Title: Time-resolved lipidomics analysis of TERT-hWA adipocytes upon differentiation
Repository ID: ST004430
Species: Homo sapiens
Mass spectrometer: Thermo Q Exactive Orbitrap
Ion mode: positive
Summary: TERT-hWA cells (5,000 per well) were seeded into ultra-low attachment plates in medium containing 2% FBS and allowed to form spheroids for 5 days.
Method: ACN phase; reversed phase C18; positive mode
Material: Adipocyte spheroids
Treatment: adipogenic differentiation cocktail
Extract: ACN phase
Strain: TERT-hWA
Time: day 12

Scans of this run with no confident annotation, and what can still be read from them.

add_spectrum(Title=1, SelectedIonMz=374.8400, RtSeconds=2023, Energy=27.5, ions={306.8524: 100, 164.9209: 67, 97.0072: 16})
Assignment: Reads as inorganic or metal-containing ion. Estimated probability 0.80.

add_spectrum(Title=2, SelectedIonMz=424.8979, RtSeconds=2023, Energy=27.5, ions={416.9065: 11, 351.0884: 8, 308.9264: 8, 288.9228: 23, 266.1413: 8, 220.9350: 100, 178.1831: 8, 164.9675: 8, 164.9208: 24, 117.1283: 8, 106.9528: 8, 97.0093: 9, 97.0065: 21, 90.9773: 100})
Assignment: Reads as inorganic or metal-containing ion. A better scan would help confirm this. Estimated probability 0.78.

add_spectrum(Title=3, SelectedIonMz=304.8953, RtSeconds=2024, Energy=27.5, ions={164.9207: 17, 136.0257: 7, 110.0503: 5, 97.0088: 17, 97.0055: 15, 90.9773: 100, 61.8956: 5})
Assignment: Reads as inorganic or metal-containing ion. A better scan would help confirm this. Estimated probability 0.78.

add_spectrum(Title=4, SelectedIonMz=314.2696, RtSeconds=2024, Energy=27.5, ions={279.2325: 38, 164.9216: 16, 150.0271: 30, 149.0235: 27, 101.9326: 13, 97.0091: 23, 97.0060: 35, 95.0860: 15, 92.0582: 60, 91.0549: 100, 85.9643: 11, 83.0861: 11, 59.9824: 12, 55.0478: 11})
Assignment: Tentatively the lipid FA 18:2;O (C18H32O3, [M+NH4]+). Some main peaks are unassigned, so the spectrum may be mixed. The spectrum may be mixed.

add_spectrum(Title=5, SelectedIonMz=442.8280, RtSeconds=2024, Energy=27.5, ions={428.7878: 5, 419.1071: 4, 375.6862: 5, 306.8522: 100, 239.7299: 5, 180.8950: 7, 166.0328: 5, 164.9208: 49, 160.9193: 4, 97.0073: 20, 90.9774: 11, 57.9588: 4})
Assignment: Reads as inorganic or metal-containing ion. Estimated probability 0.80.

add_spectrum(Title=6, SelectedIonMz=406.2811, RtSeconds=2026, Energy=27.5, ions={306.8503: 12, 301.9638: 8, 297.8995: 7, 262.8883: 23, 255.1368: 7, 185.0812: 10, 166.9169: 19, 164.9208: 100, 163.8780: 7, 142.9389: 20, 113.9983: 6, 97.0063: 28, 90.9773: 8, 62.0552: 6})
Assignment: Tentative composition C20H40NO7+. This spectrum alone may not be enough to confirm it. Some main peaks are unassigned, so the spectrum may be mixed.

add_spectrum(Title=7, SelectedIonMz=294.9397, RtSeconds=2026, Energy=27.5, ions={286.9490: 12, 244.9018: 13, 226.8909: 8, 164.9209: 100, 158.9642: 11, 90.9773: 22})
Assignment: Reads as inorganic or metal-containing ion. Estimated probability 0.80. The spectrum may be mixed.

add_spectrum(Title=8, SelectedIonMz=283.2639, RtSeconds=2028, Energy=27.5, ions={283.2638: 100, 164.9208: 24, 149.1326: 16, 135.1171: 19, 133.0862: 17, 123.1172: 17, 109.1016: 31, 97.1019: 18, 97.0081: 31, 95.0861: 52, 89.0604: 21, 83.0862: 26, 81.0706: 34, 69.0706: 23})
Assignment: Ion C18H35O2+, likely [M+H]+ of C18H34O2; structure open. Estimated probability 0.76.
Peak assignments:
- 69.0706 = C5H9+
- 81.0706 = C6H9+
- 83.0862 = C6H11+
- 95.0861 = C7H11+
- 97.1019 = C7H13+
- 109.1016 = C8H13+
- 123.1172 = C9H15+
- 135.1171 = C10H15+
- 149.1326 = C11H17+
- 283.2638 = precursor

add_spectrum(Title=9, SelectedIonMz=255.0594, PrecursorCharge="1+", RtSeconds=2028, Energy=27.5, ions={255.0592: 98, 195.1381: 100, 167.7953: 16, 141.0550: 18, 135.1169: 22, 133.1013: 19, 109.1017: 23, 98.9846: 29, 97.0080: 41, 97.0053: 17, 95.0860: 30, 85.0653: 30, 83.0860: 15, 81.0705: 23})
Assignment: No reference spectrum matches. Formula: undetermined. The spectrum may be mixed.

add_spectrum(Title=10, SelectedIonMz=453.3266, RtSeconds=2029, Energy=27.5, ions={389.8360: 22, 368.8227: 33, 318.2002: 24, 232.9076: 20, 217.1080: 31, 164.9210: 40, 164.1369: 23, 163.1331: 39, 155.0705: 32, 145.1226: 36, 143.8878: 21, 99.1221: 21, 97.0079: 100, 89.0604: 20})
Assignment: Ion formula C22H46NO8+; adduct and structure open. What was isolated is the M+1 isotope of that ion.

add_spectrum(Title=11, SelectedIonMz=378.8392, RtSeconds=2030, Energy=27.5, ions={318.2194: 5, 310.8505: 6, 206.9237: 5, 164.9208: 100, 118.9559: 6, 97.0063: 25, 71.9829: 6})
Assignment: Reads as inorganic or metal-containing ion. A better scan would help confirm this. Estimated probability 0.78.

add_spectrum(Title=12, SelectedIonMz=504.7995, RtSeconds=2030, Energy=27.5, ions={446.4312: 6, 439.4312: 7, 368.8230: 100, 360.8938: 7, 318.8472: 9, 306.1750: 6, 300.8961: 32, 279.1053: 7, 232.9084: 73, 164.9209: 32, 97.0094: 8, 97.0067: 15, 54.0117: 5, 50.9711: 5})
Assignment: Reads as inorganic or metal-containing ion. Estimated probability 0.80. The spectrum may be mixed.

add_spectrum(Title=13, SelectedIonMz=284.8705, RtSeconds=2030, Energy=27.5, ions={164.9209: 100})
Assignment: Reads as inorganic or metal-containing ion. Estimated probability 0.80.

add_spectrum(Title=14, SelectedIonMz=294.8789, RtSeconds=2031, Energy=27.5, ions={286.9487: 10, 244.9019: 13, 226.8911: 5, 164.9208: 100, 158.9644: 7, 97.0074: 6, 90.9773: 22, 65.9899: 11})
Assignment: Reads as inorganic or metal-containing ion. Estimated probability 0.80.

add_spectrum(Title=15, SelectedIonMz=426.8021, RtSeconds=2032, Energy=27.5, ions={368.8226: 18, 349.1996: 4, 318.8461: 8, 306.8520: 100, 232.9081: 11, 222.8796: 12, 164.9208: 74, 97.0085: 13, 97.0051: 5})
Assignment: Reads as inorganic or metal-containing ion. Estimated probability 0.80.

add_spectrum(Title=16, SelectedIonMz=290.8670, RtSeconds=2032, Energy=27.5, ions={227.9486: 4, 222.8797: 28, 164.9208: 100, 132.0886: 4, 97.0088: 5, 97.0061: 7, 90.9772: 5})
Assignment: Reads as inorganic or metal-containing ion. Estimated probability 0.80.

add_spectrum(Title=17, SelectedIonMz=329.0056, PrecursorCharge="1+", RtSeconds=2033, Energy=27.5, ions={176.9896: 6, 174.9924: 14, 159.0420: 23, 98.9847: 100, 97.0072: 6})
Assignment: Tentative composition C9H19Cl3O4P+. What was isolated is the M+2 isotope of that ion.

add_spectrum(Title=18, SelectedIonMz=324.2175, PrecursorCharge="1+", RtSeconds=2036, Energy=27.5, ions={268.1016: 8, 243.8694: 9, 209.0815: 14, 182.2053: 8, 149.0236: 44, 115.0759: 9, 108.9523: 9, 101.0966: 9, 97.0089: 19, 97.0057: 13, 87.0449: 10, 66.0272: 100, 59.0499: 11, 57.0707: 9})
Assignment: Ion formula C18H30NO4+; adduct and structure open. A better scan would help confirm this. Some main peaks are unassigned, so the spectrum may be mixed.

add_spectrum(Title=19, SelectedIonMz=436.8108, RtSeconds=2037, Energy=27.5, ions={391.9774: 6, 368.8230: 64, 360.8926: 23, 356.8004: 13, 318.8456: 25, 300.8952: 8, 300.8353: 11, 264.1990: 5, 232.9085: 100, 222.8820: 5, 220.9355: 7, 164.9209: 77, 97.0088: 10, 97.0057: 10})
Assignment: Reads as inorganic or metal-containing ion. Estimated probability 0.80. The spectrum may be mixed.

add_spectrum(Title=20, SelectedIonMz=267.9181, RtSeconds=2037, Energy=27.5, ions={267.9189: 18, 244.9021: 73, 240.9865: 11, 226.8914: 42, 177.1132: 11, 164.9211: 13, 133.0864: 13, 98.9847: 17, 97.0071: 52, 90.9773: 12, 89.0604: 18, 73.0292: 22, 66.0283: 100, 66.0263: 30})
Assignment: Reads as inorganic or metal-containing ion. Estimated probability 0.80. The spectrum may be mixed.

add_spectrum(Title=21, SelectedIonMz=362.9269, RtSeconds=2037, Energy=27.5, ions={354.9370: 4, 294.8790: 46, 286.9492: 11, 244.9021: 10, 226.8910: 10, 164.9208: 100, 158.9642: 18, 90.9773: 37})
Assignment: Reads as inorganic or metal-containing ion. Estimated probability 0.80. The spectrum may be mixed.

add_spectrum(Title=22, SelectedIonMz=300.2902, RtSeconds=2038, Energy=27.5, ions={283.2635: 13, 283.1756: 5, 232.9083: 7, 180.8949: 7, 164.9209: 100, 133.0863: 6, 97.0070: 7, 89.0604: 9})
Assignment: Tentative composition C18H38NO2+. Some main peaks are unassigned, so the spectrum may be mixed. The spectrum may be mixed.

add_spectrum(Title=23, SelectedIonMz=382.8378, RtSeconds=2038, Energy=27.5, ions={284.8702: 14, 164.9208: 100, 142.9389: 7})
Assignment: Reads as inorganic or metal-containing ion. Estimated probability 0.80.

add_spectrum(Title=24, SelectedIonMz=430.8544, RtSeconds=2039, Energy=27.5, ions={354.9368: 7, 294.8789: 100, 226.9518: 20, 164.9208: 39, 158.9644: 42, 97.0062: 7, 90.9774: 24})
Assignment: Reads as inorganic or metal-containing ion. Estimated probability 0.80.

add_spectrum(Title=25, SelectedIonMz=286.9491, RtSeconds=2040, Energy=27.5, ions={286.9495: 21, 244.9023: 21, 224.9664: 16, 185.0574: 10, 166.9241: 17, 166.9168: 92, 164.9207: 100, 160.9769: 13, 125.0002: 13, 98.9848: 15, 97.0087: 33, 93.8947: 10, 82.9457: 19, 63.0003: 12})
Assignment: Reads as inorganic or metal-containing ion. Estimated probability 0.80. The spectrum may be mixed.

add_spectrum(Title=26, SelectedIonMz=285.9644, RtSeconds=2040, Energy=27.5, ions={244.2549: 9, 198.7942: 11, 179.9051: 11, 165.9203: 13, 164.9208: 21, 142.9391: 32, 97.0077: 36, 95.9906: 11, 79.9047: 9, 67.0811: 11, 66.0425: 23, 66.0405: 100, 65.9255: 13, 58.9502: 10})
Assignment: Reads as inorganic or metal-containing ion. A better scan would help confirm this. Estimated probability 0.78. The spectrum may be mixed.

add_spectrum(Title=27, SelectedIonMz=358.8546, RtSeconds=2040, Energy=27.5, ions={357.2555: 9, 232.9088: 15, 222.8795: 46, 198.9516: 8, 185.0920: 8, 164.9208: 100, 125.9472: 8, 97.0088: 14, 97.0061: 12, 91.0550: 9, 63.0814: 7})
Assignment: Reads as inorganic or metal-containing ion. Estimated probability 0.80. The spectrum may be mixed.

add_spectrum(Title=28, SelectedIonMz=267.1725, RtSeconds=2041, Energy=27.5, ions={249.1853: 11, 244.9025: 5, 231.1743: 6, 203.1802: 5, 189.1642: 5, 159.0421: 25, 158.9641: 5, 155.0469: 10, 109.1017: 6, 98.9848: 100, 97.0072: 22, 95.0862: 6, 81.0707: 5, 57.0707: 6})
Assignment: Tentatively Tributyl phosphate, CCCCOP(=O)(OCCCC)OCCCC (C12H27O4P, [M+H]+). Class: Organic phosphoric acids and derivatives. Estimated probability 0.57. The spectrum may be mixed.
Chance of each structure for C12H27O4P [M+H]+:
- Tributyl phosphate, CCCCOP(=O)(OCCCC)OCCCC (0.57)
- Triisobutyl phosphate, CC(C)COP(=O)(OCC(C)C)OCC(C)C (0.05)
- none of these (0.38)
Peak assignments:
- 57.0707 = C4H9+
- 81.0707 = C6H9+
- 95.0862 = C7H11+
- 98.9848 = H4O4P+
- 109.1017 = C8H13+
- 155.0469 = C4H12O4P+

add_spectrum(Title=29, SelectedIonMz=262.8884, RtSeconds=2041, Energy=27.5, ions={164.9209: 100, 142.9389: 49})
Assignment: Reads as inorganic or metal-containing ion. Estimated probability 0.80.
